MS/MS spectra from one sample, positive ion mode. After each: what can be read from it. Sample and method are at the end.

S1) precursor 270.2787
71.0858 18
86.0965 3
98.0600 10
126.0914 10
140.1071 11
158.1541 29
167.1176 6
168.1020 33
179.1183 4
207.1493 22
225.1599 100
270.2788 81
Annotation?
Small ions: 158.1541 C9H20NO+, 71.0858 C5H11+. RT = 14.1 min

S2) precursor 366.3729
71.0858 35 C5H11+
79.0546 7 C6H7+
81.0699 43 C6H9+
83.0495 6 C5H7O+
83.0857 79 C6H11+
85.1013 19 C6H13+
86.0601 7 C4H8NO+
93.0699 26 C7H9+
95.0493 7 C6H7O+
95.0857 46 C7H11+
97.0649 26 C6H9O+
97.1012 59 C7H13+
100.0753 16 C5H10NO+
107.0854 31 C8H11+
109.1011 41 C8H13+
111.0808 23 C7H11O+
111.1168 22 C8H15+
114.0913 9 C6H12NO+
121.0631 7
121.1011 40 C9H13+
123.0418 28
123.0803 9 C8H11O+
123.1176 12 C9H15+
125.0963 8 C8H13O+
125.1330 6 C9H17+
128.1068 7 C7H14NO+
135.1168 28 C10H15+
139.1113 7 C9H15O+
149.1325 9 C11H17+
163.1481 5 C12H19+
177.1641 9 C13H21+
209.0782 5
263.2385 5
331.3345 37 C24H43+ (loss of H2O + NH3)
349.3460 47 C24H45O+ (loss of NH3)
366.3739 100 precursor
What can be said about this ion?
C24H48NO+; most likely C24H47NO as [M+H]+. No structure assigned. Class: Fatty Acyls. Confidence 0.92. RT = 14.1 min

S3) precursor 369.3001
79.0544 21 C6H7+
81.0337 9 C5H5O+
81.0700 28 C6H9+
83.0857 9 C6H11+
91.0544 8 C7H7+
93.0700 28 C7H9+
95.0493 12 C6H7O+
95.0855 31 C7H11+
97.0648 12 C6H9O+
97.1013 9 C7H13+
105.0700 9 C8H9+
107.0857 21 C8H11+
109.0647 8 C7H9O+
109.1012 28 C8H13+
119.0855 12 C9H11+
121.1013 24 C9H13+
123.0416 27
123.0802 11 C8H11O+
123.1167 8 C9H15+
133.1015 13 C10H13+
135.1167 16 C10H15+
137.0961 18 C9H13O+
139.1119 20 C9H15O+
147.1165 11 C11H15+
151.1121 9 C10H15O+
161.1326 9 C12H17+
165.1276 12 C11H17O+
181.0837 10
209.0786 16
237.1093 12
241.1945 8
249.2210 9 C17H29O+
259.2056 8
277.2159 100
295.1508 9
323.2578 24 C20H35O3+ (loss of C2H6O)
Which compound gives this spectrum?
Ion formula probably C22H41O4+. This scan alone may not settle the call. Confidence 0.73. RT = 14.1 min.
Ranked candidates for C22H40O4 [M+H]+: diethyl (Z)-octadec-9-enedioate, CCOC(=O)CCCCCCCC=CCCCCCCCC(=O)OCC (0.22); other (0.78)

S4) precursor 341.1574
71.0857 1 C5H11+
79.0543 1 C6H7+
81.0699 1 C6H9+
95.0469 1 C4H8NaO+
95.0855 5 C7H11+
97.0648 7 C6H9O+
99.0438 1 C5H7O2+
107.0855 1 C8H11+
109.0648 2 C7H9O+
109.1011 4 C8H13+
111.0805 1 C7H11O+
113.0598 2 C6H9O2+
115.0755 1 C6H11O2+
121.1010 4 C9H13+
123.0414 8 C5H8NaO2+
123.0805 4 C8H11O+
137.0574 2 C6H10NaO2+
137.0960 2 C9H13O+
139.0368 2 C5H8NaO3+
139.0746 1 C8H11O2+
167.0685 1 C7H12NaO3+
177.0892 1 C9H14NaO2+
181.0836 7 C8H14NaO3+
183.0630 12 C7H12NaO4+
197.0787 13 C8H14NaO4+
209.0783 24 C9H14NaO4+
211.0945 1 C9H16NaO4+
235.1308 3 C12H20NaO3+
237.1103 1 C11H18NaO4+
253.1407 12 C12H22NaO4+ (loss of C3H4O3)
267.1198 1 C12H20NaO5+ (loss of C3H6O2)
281.1338 1
283.1156 1 C12H20NaO6+ (loss of C3H6O)
295.1509 1 C14H24NaO5+ (loss of CH2O2)
323.1473 4 C15H24NaO6+ (loss of H2O)
341.1573 100 precursor
Which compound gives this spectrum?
Ion formula probably C15H26NaO7+. Confidence 0.60. RT = 14.1 min

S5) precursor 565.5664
281.2946 28 C18H37N2+
282.2787 100 C18H36NO+
299.3047 19 C18H39N2O+
309.3257 29 C20H41N2+
310.3097 93 C20H40NO+
327.3365 19 C20H43N2O+
565.5659 10 precursor
What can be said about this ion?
[M+H]+ of C36H72N2O2; probably N-[2-(hexadecanoylamino)ethyl]octadecanamide, CCCCCCCCCCCCCCCCCC(=O)NCCNC(=O)CCCCCCCCCCCCCCC or a near isomer. Confidence 0.73. RT = 14.1 min.
Ranked candidates for C36H72N2O2 [M+H]+: N-[2-(hexadecanoylamino)ethyl]octadecanamide, CCCCCCCCCCCCCCCCCC(=O)NCCNC(=O)CCCCCCCCCCCCCCC (0.73); other (0.27)

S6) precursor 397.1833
81.0698 4 C6H9+
93.0699 3 C7H9+
95.0853 8 C7H11+
97.0645 10 C6H9O+
109.1008 10 C8H13+
119.0853 4 C9H11+
121.0622 8 C6H10NaO+
121.1010 3 C9H13+
123.0417 28 C5H8NaO2+
123.0799 12 C8H11O+
123.1166 4 C9H15+
137.0571 12 C6H10NaO2+
153.0524 4 C6H10NaO3+
163.0725 3 C8H12NaO2+
177.0885 8 C9H14NaO2+
179.0678 7 C8H12NaO3+
181.0827 8 C8H14NaO3+
193.0828 9 C9H14NaO3+
195.0993 8 C9H16NaO3+
207.0984 9 C10H16NaO3+
209.0785 45 C9H14NaO4+
211.0930 7 C9H16NaO4+
223.0932 11 C10H16NaO4+
225.0718 4
237.1092 13 C11H18NaO4+
239.0880 9 C10H16NaO5+
249.1082 8
249.1457 4 C13H22NaO3+
251.0878 3 C11H16NaO5+
267.1185 11
291.1704 23
309.1661 8 C15H26NaO5+ (loss of C3H4O3)
323.1474 14
336.2277 40
337.1596 10
397.1808 100 precursor
What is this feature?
Ion formula probably C18H30NaO8+. Confidence 0.56. RT = 14.1 min

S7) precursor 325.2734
71.0858 95 C5H11+
79.0544 28 C6H7+
81.0700 88 C6H9+
83.0856 28 C6H11+
91.0542 14 C7H7+
93.0698 32 C7H9+
95.0855 75 C7H11+
97.0648 15 C6H9O+
97.1012 23 C7H13+
99.0804 85 C6H11O+
105.0699 20 C8H9+
107.0855 41 C8H11+
109.1011 39 C8H13+
119.0856 18 C9H11+
121.1011 33 C9H13+
123.1166 19 C9H15+
125.0962 16 C8H13O+
131.0856 14 C10H11+
133.1010 10 C10H13+
135.1167 31 C10H15+
137.1325 13 C10H17+
145.1011 13 C11H13+
147.1168 69 C11H15+
149.1327 11 C11H17+
153.1275 16 C10H17O+
161.1327 10 C12H17+
163.1118 15 C11H15O+
163.1481 24 C12H19+
165.1274 24 C11H17O+
173.1321 13 C13H17+
181.1588 18 C12H21O+
233.2260 10 C17H29+ (loss of C3H8O3)
243.2105 28 C18H27+ (loss of C2H10O3)
261.2209 36 C18H29O+ (loss of C2H8O2)
279.2313 100 C18H31O2+ (loss of C2H6O)
325.2739 11 precursor
Which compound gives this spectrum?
C20H37O3+; most likely C20H36O3 as [M+H]+. No structure assigned. Confidence 0.84. RT = 14.1 min

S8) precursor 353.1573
81.0701 6 C6H9+
83.0855 4 C6H11+
93.0698 4 C7H9+
95.0856 10 C7H11+
97.0648 2 C6H9O+
97.1012 2 C7H13+
107.0854 5 C8H11+
109.0649 2 C7H9O+
109.1011 7 C8H13+
119.0851 2 C9H11+
121.0633 2 C6H10NaO+
121.1014 7 C9H13+
123.0415 9 C5H8NaO2+
123.0806 7 C8H11O+
123.1170 4 C9H15+
125.0206 6 C4H6NaO3+
135.1170 2 C10H15+
163.0732 2 C8H12NaO2+
168.1021 4
181.0834 8 C8H14NaO3+
193.0839 5 C9H14NaO3+
195.1000 2 C9H16NaO3+
209.0781 19 C9H14NaO4+
223.0939 7 C10H16NaO4+
237.1102 4 C11H18NaO4+
265.1033 2 C12H18NaO5+ (loss of C4H8O2)
265.1408 26 C13H22NaO4+ (loss of C3H4O3)
279.1194 2 C13H20NaO5+ (loss of C3H6O2)
293.1351 4 C14H22NaO5+ (loss of C2H4O2)
295.0791 2 C12H16NaO7+ (loss of C4H10)
295.1151 4 C13H20NaO6+ (loss of C3H6O)
295.1516 7 C14H24NaO5+ (loss of C2H2O2)
308.1324 8
335.1453 5 C16H24NaO6+ (loss of H2O)
335.2948 2
353.1571 100 precursor
Which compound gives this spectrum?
Ion formula probably C16H26NaO7+. This spectrum alone may not be enough to confirm it. Confidence 0.63. RT = 14.1 min

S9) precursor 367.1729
71.0858 4 C5H11+
81.0702 18 C6H9+
83.0858 15 C6H11+
93.0698 8 C7H9+
95.0856 25 C7H11+
97.0647 8 C6H9O+
97.1015 13 C7H13+
107.0854 9 C8H11+
109.0648 3 C7H9O+
109.1013 13 C8H13+
111.0808 6 C7H11O+
121.0625 3 C6H10NaO+
121.1009 14 C9H13+
123.0415 22 C5H8NaO2+
123.0800 11 C8H11O+
123.1166 4 C9H15+
125.0211 8 C4H6NaO3+
125.0961 3 C8H13O+
137.0580 3 C6H10NaO2+
137.0965 3 C9H13O+
149.0958 3 C10H13O+
181.0842 7 C8H14NaO3+
195.0625 3 C8H12NaO4+
195.0997 3 C9H16NaO3+
209.0789 13 C9H14NaO4+
223.0944 12 C10H16NaO4+
237.1102 12 C11H18NaO4+
265.1407 16 C13H22NaO4+
279.1207 6 C13H20NaO5+ (loss of C4H8O2)
279.1566 10 C14H24NaO4+ (loss of C3H4O3)
293.1353 8 C14H22NaO5+ (loss of C3H6O2)
307.1172 3
307.1528 7
309.1303 8 C14H22NaO6+ (loss of C3H6O)
309.1668 6 C15H26NaO5+ (loss of C2H2O2)
367.1731 100 precursor
What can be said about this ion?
C17H28NaO7+; most likely C17H28O7 as [M+Na]+. No structure assigned. Confidence 0.75. RT = 14.1 min

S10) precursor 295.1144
79.0544 1 C6H7+
81.0700 5 C6H9+
93.0698 3 C7H9+
95.0855 7 C7H11+
97.0646 4 C6H9O+
99.0442 2 C5H7O2+
107.0855 4 C8H11+
109.1014 8 C8H13+
111.0444 1 C6H7O2+
119.0853 3 C9H11+
121.1010 3 C9H13+
123.0414 6 C5H8NaO2+
123.0807 8 C8H11O+
125.0710 9
135.0801 1 C9H11O+
135.1173 1 C10H15+
137.0710 4
137.0962 4 C9H13O+
149.1329 3 C11H17+
159.1174 1 C12H15+
179.0680 4 C8H12NaO3+
179.1064 1 C11H15O2+
195.0990 1 C9H16NaO3+
207.0994 8 C10H16NaO3+ (loss of C3H4O3)
221.1651 3
233.1155 1 C12H18NaO3+ (loss of CH2O3)
235.1308 3
237.0742 1 C10H14NaO5+ (loss of C3H6O)
237.1098 13 C11H18NaO4+ (loss of C2H2O2)
249.1095 3 C12H18NaO4+ (loss of CH2O2)
249.1600 14
249.1846 1
250.1629 7
277.1428 1
277.2159 4
295.1147 100 precursor
What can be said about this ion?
Ion formula probably C13H20NaO6+. This spectrum alone may not be enough to confirm it. Confidence 0.64. RT = 14.1 min

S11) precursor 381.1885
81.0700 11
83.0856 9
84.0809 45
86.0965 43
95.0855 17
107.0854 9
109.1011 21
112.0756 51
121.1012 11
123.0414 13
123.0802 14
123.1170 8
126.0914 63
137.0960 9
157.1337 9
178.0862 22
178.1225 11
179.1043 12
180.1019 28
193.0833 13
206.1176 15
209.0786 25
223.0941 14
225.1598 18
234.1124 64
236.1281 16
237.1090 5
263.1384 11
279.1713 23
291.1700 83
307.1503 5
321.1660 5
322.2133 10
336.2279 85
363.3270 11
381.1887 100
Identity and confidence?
Small ions: 157.1337 C8H17N2O+, 126.0914 C7H12NO+, 123.1170 C9H15+, 121.1012 C9H13+, 109.1011 C8H13+, 107.0854 C8H11+, 95.0855 C7H11+, 86.0965 C5H12N+, 84.0809 C5H10N+, 83.0856 C6H11+, 81.0700 C6H9+. RT = 14.1 min

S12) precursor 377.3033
71.0857 4 C5H11+
79.0544 3
81.0700 12 C6H9+
83.0857 6 C6H11+
91.0540 3
93.0699 5 C7H9+
95.0855 10 C7H11+
105.0699 3
107.0856 6 C8H11+
109.0651 12 C7H9O+
109.1012 6 C8H13+
119.0856 5 C9H11+
121.1009 5 C9H13+
123.0804 33 C8H11O+
123.1167 4
133.1010 3
147.1163 3
167.1432 3
179.1431 94 C12H19O+
193.1587 3
321.2424 3
331.2630 9 C22H35O2+ (loss of C2H6O)
377.3053 100 precursor
Best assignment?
Ion formula probably C24H41O3+. Confidence 0.76. RT = 14.2 min

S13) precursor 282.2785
71.0859 18 C5H11+
81.0701 34 C6H9+
83.0857 56 C6H11+
85.1012 8 C6H13+
86.0602 9 C4H8NO+
87.9291 3
93.0698 16 C7H9+
95.0856 30 C7H11+
97.0650 7 C6H9O+
97.1011 42 C7H13+
100.0755 9 C5H10NO+
107.0854 18 C8H11+
109.1011 20 C8H13+
111.0806 7 C7H11O+
111.1167 22 C8H15+
114.0913 8 C6H12NO+
121.1011 25 C9H13+
123.1168 7 C9H15+
125.0959 7 C8H13O+
125.1324 7 C9H17+
128.1071 6 C7H14NO+
134.0966 4
135.1169 24 C10H15+
142.1227 4 C8H16NO+
149.1325 6 C11H17+
163.1481 7
165.1638 5 C12H21+
177.1641 5
179.1508 4
191.1797 5
247.2426 29 C18H31+ (loss of H2O + NH3)
265.2525 31 C18H33O+ (loss of NH3)
282.2788 100 precursor
Best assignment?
Tentatively the lipid FA 18:1 amide (C18H35NO, [M+H]+). Confidence 0.52. RT = 14.4 min

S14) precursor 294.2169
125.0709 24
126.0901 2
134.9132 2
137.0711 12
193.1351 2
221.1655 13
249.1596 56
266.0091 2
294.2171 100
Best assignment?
Losses from the precursor: C2H7N to 249.1596. Formula candidates: C16H28N3O2+ 0.63. If C16H28N3O2+: fragment formulas: 249.1596 C14H21N2O2+, 221.1655 C13H21N2O+, 137.0711 C7H9N2O+, 125.0709 C6H9N2O+. RT = 14.4 min

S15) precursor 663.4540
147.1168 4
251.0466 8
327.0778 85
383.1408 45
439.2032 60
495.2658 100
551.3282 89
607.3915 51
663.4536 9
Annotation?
Losses from the precursor: C4H8 to 607.3915. Formula candidates: C42H64O4P+ 0.51. The first would be C42H63O4P as [M+H]+. If C42H64O4P+: main product ions: 607.3915 C38H56O4P+, 551.3282 C34H48O4P+, 495.2658 C30H40O4P+, 439.2032 C26H32O4P+, 383.1408 C22H24O4P+, 327.0778 C18H16O4P+, 251.0466 C12H12O4P+. RT = 14.5 min

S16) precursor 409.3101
72.0497 2
81.0703 3 C6H9+
83.0857 14 C6H11+
107.0856 3 C8H11+
109.1010 3 C8H13+
123.0806 3 C8H11O+
183.1162 3 C14H15+
211.1495 4
213.1285 3 C15H17O+
223.1495 3
267.1746 12 C19H23O+
268.1822 36 C19H24O+•
269.1891 4 C19H25O+
312.8257 3
350.0534 3
409.3103 100 precursor
What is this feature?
Ion formula probably C28H41O2+. Class: Steroids and steroid derivatives. Confidence 0.78. RT = 14.5 min.
Ranked candidates for C28H40O2 [M+H]+: 25-hydroxyergosta-4,6,8(14),22-tetraen-3-one, CC(C=CC(C)C(C)(C)O)C1CCC2=C3C=CC4=CC(=O)CCC4(C)C3CCC21C (0.48); CC(C)C(C)C=CC(C)(O)C1CCC2=C3C=CC4=CC(=O)CCC4(C)C3CCC21C (0.05); other (0.47)

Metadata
Acquired on: Q Exactive
Preparation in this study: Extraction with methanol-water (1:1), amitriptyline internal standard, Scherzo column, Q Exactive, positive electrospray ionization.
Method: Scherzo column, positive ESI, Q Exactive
Run type: pooled QC
Dataset: Tomato Endophyte Positive Mode
Tags: Tomato, Endophyte
Accession: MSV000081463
